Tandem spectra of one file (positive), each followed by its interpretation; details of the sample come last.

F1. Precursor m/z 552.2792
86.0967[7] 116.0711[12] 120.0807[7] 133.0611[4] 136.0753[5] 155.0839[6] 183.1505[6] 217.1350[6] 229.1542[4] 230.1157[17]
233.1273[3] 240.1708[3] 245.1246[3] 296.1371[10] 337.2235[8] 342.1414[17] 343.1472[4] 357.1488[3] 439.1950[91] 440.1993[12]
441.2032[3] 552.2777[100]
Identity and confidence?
[M+Na]+ of C27H39N5O6; a weak lead is CCC(C)C(NC(=O)C1CCCN1C(=O)C(Cc1ccccc1)NC(=O)C1CCCN1C(=O)CN)C(=O)O or something close to it. RT = 2.8 min.
Ranked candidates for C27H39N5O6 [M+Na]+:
- 0.11 CCC(C)C(NC(=O)C1CCCN1C(=O)C(Cc1ccccc1)NC(=O)C1CCCN1C(=O)CN)C(=O)O
- 0.05 CC(C)CC(NC(=O)C1CCCN1C(=O)C(Cc1ccccc1)NC(=O)C1CCCN1C(=O)CN)C(=O)O
- 0.84 none of these
Assigned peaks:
- 86.0967 = C5H12N+
- 116.0711 = C5H10NO2+
- 120.0807 = C8H10N+
- 133.0611 = C4H9N2O3+
- 136.0753 = C8H10NO+
- 229.1542 = C11H21N2O3+
- 230.1157 = C12H17NNaO2+
- 296.1371 = C15H19N3NaO2+
- 552.2777 = precursor

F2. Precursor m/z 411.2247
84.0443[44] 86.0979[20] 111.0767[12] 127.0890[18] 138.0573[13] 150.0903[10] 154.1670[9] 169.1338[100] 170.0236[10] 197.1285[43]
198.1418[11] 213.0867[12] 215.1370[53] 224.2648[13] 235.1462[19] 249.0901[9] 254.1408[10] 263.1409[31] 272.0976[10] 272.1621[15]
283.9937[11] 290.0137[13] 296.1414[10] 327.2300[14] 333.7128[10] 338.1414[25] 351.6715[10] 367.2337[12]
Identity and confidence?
Tentative composition C19H31N4O6+. RT = 2.9 min.
Assigned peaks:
- 84.0443 = C4H6NO+
- 169.1338 = C9H17N2O+
- 197.1285 = C10H17N2O2+
- 213.0867 = C9H13N2O4+
- 249.0901 = C17H13O2+
- 254.1408 = C16H18N2O+•
- 263.1409 = C17H17N3+•
- 367.2337 = C18H31N4O4+ (CO2 lost)

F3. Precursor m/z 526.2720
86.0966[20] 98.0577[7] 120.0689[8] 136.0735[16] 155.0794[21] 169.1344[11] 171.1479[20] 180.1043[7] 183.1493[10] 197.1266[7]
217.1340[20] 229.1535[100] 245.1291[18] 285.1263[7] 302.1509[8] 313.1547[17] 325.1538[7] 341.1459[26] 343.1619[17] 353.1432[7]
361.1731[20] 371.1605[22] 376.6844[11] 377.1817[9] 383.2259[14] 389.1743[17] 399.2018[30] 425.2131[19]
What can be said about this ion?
Low-mass fragments fit 169.1344 C9H17N2O+, 86.0966 C5H12N+. Formula: undetermined. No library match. RT = 3.0 min

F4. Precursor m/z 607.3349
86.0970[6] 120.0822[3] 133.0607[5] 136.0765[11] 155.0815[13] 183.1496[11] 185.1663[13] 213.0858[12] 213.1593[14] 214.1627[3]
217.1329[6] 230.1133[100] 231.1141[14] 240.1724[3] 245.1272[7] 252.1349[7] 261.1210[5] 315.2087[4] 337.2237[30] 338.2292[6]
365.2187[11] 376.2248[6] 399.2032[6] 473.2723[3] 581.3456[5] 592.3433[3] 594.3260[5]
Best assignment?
Low-mass fragments fit 136.0765 C8H10NO+, 86.0970 C5H12N+. Formula: undetermined. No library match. RT = 3.1 min

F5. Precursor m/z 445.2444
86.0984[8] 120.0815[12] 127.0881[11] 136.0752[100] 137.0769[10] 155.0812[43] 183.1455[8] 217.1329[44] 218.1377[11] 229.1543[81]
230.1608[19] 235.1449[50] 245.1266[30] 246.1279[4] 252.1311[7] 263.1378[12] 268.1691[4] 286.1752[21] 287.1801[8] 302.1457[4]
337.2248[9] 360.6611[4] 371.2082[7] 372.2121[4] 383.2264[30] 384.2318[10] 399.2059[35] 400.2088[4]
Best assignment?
Low-mass fragments fit 120.0815 C8H10N+. Ranked ion formulas (unconfirmed): C23H33N4O5+ (74% of fragment height). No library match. RT = 3.1 min

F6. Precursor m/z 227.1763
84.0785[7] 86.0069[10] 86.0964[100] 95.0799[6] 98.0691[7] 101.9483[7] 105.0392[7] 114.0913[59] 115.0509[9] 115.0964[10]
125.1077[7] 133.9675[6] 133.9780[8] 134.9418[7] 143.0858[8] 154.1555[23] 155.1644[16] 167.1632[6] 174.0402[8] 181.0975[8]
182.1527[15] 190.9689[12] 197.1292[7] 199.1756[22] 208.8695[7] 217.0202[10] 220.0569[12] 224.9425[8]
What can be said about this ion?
Tentative composition C12H23N2O2+. RT = 3.2 min.
Assigned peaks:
- 86.0964 = C5H12N+
- 114.0913 = C6H12NO+
- 115.0509 = C4H7N2O2+
- 125.1077 = C7H13N2+
- 197.1292 = C10H17N2O2+ (C2H6 lost)

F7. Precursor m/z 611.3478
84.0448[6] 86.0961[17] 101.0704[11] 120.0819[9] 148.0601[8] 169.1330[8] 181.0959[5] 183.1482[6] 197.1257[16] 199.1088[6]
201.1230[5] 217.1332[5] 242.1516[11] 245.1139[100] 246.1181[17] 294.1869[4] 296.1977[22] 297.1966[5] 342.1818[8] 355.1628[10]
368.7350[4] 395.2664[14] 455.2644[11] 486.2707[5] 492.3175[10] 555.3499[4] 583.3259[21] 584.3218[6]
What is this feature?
Low-mass fragments fit 101.0704 C4H9N2O+, 86.0961 C5H12N+, 84.0448 C4H6NO+. Formula: undetermined. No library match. RT = 3.2 min

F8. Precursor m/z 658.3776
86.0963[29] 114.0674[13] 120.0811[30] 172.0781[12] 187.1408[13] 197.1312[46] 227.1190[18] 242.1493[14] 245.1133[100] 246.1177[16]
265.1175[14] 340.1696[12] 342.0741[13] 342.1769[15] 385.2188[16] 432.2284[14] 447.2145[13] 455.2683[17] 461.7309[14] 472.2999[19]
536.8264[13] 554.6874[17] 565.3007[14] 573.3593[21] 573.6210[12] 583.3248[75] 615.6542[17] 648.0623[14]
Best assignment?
Low-mass fragments fit 120.0811 C8H10N+, 86.0963 C5H12N+. Formula: undetermined. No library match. RT = 3.5 min

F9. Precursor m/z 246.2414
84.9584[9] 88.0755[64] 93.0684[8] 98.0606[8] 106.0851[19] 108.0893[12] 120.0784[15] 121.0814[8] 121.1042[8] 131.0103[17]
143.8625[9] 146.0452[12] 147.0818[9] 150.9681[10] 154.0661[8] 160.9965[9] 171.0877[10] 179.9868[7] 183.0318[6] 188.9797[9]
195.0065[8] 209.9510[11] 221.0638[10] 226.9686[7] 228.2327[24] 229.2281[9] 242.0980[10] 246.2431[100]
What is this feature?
Ion formula C14H32NO2+; adduct and structure open. This scan alone may not settle the call. RT = 3.6 min

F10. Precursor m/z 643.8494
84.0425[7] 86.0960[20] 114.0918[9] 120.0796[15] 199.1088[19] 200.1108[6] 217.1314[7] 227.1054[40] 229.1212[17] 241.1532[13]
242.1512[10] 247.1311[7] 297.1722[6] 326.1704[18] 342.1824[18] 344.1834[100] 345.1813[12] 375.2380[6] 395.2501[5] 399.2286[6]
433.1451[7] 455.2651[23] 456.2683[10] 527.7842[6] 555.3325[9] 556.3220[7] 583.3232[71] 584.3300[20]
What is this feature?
Low-mass fragments fit 114.0918 C6H12NO+, 86.0960 C5H12N+. Formula: undetermined. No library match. RT = 3.7 min

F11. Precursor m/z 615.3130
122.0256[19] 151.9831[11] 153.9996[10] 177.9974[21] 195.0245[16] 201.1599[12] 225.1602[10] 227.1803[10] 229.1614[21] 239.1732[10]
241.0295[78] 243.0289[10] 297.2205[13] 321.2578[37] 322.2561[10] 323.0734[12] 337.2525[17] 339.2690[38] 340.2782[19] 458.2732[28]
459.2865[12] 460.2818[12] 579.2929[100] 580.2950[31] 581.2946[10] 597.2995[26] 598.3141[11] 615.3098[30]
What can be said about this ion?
Ion C30H51N2O7S2+, likely [M+H]+ of C30H50N2O7S2; structure open. Likely class: Steroids and steroid derivatives. RT = 4.2 min.
Ranked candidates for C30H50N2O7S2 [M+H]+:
- 0.23 CC(CCC(=O)NC(CSSCC(N)C(=O)O)C(=O)O)C1CCC2C3CCC4CC(O)CCC4(C)C3CC(O)C12C (in silico)
- 0.77 none of these
Assigned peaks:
- 153.9996 = C3H8NO2S2+
- 177.9974 = C4H4NO7+
- 201.1599 = C10H21N2O2+
- 225.1602 = C12H21N2O2+
- 227.1803 = C17H23+
- 229.1614 = C13H25OS+
- 297.2205 = C21H29O+
- 322.2561 = C20H36NS+
- 339.2690 = C24H35O+
- 579.2929 = C30H47N2O5S2+ (2 H2O lost)
- 597.2995 = C30H49N2O6S2+ (H2O lost)
- 615.3098 = precursor

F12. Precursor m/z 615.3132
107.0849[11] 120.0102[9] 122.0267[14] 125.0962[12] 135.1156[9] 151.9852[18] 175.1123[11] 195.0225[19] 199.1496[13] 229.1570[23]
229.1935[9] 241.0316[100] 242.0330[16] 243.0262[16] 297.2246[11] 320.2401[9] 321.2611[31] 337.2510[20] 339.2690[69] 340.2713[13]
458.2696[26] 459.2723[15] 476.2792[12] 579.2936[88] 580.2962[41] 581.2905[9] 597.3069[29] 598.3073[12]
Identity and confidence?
Ion C30H51N2O7S2+, likely [M+H]+ of C30H50N2O7S2; structure open. RT = 4.2 min.
Ranked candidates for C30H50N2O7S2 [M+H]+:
- 0.18 CC(CCC(=O)NC(CSSCC(N)C(=O)O)C(=O)O)C1CCC2C3CCC4CC(O)CCC4(C)C3CC(O)C12C (in silico)
- 0.03 CC(CCC(=O)NC(CSSCC(N)C(=O)O)C(=O)O)C1CCC2C3C(O)CC4CC(O)CCC4(C)C3CCC12C (in silico)
- 0.79 none of these
Assigned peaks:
- 107.0849 = C8H11+
- 122.0267 = C3H8NO2S+
- 125.0962 = C8H13O+
- 175.1123 = C12H15O+
- 297.2246 = C18H33OS+
- 320.2401 = C20H34NS+
- 321.2611 = C21H37S+
- 339.2690 = C24H35O+
- 579.2936 = C30H47N2O5S2+ (2 H2O lost)

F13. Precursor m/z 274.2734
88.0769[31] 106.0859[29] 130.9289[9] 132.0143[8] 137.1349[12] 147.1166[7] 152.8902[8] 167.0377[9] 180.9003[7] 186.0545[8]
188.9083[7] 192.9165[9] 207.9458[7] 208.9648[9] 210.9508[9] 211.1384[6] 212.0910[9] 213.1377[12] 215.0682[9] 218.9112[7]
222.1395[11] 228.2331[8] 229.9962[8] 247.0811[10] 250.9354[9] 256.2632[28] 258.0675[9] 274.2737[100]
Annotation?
Tentative composition C16H36NO2+. RT = 4.3 min

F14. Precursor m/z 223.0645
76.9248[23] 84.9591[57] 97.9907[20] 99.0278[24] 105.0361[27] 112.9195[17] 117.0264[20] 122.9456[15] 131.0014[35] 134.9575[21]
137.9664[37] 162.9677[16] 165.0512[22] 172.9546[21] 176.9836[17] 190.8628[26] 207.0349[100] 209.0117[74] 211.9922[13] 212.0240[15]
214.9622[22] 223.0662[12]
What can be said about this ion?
Tentative composition C9H19S3+. This scan alone may not settle the call. Some main peaks are unassigned, so the spectrum may be mixed. RT = 4.5 min

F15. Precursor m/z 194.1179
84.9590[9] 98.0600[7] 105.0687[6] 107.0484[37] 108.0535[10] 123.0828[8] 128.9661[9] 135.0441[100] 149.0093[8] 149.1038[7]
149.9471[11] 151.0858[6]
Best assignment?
Tentative composition C11H16NO2+. This scan alone may not settle the call. RT = 4.5 min.
Assigned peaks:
- 98.0600 = C5H8NO+ (C6H8O lost)
- 107.0484 = C7H7O+ (C4H9NO lost)
- 135.0441 = C8H7O2+ (C3H9N lost)

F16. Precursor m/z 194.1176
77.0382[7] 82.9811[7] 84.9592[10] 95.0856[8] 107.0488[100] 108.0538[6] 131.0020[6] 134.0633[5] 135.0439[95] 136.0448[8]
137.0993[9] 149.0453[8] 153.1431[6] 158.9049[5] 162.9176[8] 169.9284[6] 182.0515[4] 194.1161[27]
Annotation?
Ion formula C11H16NO2+; adduct and structure open. This scan alone may not settle the call. RT = 4.6 min.
Assigned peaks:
- 77.0382 = C6H5+
- 95.0856 = C7H11+ (C4H5NO2 lost)
- 107.0488 = C7H7O+ (C4H9NO lost)
- 135.0439 = C8H7O2+ (C3H9N lost)
- 194.1161 = precursor

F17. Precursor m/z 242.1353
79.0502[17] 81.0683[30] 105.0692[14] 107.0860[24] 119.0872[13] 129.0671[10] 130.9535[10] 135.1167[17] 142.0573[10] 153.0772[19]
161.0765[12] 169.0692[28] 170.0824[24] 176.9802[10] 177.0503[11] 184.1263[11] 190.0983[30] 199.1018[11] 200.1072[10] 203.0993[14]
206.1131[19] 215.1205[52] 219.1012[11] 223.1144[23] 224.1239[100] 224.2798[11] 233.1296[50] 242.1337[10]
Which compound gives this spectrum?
Neutral losses: H2O to 224.1239, 2 H2O to 206.1131. Formula: undetermined. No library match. RT = 4.8 min

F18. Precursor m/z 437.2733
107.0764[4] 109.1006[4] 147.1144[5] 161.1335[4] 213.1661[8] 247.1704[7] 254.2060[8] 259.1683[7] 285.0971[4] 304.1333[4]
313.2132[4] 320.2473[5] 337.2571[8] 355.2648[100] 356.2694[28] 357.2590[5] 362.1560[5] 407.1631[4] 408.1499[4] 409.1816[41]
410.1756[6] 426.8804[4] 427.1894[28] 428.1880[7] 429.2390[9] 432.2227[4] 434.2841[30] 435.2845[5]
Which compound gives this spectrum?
Tentative composition C25H41O4S+. This scan alone may not settle the call. RT = 4.9 min

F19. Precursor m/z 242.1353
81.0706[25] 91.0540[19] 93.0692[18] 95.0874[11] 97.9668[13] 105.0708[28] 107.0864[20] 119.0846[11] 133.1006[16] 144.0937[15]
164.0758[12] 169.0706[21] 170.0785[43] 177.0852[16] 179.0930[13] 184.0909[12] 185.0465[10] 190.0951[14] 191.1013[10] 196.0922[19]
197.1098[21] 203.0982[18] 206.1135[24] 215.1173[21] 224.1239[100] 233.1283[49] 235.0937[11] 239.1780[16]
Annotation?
Neutral losses: H2O to 224.1239, 2 H2O to 206.1135, C2H6O to 196.0922. Formula: undetermined. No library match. RT = 4.9 min

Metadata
Sample origin: Enterococcus faecium
Acquired on: maXis
Strain: Enterococcus faecium 513
Medium: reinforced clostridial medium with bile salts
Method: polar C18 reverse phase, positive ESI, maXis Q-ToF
Time: 72 h anaerobic incubation
Material: bacterial culture
Extract: methanol
Data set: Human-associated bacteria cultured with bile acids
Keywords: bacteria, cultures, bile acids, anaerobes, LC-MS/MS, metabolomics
